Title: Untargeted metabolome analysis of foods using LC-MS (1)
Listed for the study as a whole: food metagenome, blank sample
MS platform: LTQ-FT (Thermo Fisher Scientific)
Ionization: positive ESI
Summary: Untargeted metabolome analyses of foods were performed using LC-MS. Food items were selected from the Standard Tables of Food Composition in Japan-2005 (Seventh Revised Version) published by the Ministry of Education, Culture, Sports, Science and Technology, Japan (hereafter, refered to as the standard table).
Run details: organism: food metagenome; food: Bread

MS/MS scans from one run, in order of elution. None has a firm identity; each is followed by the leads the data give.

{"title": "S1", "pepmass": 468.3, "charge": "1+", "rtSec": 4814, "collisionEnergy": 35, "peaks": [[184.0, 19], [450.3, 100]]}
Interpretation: Best ion formula, uncertain: C22H47NO7P+.

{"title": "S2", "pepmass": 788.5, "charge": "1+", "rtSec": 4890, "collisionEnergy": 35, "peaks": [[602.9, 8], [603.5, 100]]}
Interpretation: Best ion formula, uncertain: C42H79NO10P+. (p = 0.67)

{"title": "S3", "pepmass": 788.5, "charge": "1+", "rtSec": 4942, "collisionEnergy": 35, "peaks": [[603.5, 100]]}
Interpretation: Best ion formula, uncertain: C42H79NO10P+. A better scan would help confirm this. (p = 0.76)

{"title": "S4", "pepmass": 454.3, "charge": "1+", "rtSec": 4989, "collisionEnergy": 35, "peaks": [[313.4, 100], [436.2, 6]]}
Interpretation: Best ion formula, uncertain: C21H45NO7P+. A better scan would help confirm this.

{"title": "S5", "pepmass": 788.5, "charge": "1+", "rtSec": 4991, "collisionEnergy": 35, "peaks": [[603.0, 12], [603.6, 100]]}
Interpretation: Best ion formula, uncertain: C42H79NO10P+. (p = 0.62)

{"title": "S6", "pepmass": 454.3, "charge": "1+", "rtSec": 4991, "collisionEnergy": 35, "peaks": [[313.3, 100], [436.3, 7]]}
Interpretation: Best ion formula, uncertain: C21H45NO7P+. A better scan would help confirm this.

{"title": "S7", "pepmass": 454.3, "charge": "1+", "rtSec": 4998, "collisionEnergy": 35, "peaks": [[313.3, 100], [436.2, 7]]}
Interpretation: Best ion formula, uncertain: C21H45NO7P+. A better scan would help confirm this. (p = 0.88)

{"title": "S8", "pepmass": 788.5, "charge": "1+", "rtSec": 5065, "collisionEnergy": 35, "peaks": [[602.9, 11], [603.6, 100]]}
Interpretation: Best ion formula, uncertain: C42H79NO10P+. Class: Glycerophospholipids. A better scan would help confirm this. (p = 0.84)

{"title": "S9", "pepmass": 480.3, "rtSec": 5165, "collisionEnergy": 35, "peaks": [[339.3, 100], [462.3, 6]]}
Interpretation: Best ion formula, uncertain: C23H47NO7P+. A better scan would help confirm this. (p = 0.70) The spectrum may be mixed.

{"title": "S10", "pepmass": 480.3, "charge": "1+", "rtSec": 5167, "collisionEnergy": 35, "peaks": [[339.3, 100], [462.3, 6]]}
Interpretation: Best ion formula, uncertain: C23H47NO7P+. A better scan would help confirm this.

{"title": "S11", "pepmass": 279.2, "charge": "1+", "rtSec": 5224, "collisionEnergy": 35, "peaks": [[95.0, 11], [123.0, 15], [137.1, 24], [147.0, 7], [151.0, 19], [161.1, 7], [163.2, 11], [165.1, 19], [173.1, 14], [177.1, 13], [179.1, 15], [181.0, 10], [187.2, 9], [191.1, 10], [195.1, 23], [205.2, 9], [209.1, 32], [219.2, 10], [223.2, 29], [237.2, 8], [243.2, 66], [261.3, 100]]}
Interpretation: Best ion formula, uncertain: C18H31O2+. Another ion of the same compound would help confirm this.

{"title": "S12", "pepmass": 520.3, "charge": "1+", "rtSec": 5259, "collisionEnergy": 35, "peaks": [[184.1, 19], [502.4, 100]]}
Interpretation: Best ion formula, uncertain: C26H51NO7P+.

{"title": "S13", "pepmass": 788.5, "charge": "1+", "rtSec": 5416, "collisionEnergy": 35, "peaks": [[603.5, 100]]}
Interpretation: Likely the lipid PS 36:2 (C42H78NO10P, [M+H]+). A better scan would help confirm this. (p = 0.81)

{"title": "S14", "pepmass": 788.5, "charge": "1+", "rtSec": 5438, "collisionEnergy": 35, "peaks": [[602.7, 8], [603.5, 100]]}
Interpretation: Ion C42H79NO10P+, likely [M+H]+ of C42H78NO10P; structure open. (p = 0.72)

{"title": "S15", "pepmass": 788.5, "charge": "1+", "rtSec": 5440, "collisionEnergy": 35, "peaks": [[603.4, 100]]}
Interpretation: Best ion formula, uncertain: C42H79NO10P+. A better scan would help confirm this.

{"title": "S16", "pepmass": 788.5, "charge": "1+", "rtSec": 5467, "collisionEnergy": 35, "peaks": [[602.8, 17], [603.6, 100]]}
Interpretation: Best ion formula, uncertain: C42H79NO10P+. (p = 0.62)

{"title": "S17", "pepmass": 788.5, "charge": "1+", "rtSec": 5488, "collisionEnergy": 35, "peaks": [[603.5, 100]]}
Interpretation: Best ion formula, uncertain: C42H79NO10P+. A better scan would help confirm this. (p = 0.88)

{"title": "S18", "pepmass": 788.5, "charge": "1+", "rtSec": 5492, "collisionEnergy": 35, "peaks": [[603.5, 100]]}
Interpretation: Best ion formula, uncertain: C42H79NO10P+. A better scan would help confirm this. (p = 0.88)

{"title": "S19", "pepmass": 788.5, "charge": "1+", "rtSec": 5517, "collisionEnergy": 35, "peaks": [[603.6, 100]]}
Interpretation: Best ion formula, uncertain: C42H79NO10P+. A better scan would help confirm this. (p = 0.88)

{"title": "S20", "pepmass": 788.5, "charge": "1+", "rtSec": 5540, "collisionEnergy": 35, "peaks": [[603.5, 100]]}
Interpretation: Best ion formula, uncertain: C42H79NO10P+. A better scan would help confirm this. (p = 0.74)

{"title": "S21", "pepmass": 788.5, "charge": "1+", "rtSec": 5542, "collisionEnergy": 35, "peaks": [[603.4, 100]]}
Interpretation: Best ion formula, uncertain: C42H79NO10P+. A better scan would help confirm this. (p = 0.74)

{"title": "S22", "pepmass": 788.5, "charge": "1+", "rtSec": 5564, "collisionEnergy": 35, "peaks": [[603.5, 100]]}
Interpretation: Best ion formula, uncertain: C42H79NO10P+. A better scan would help confirm this. (p = 0.70)
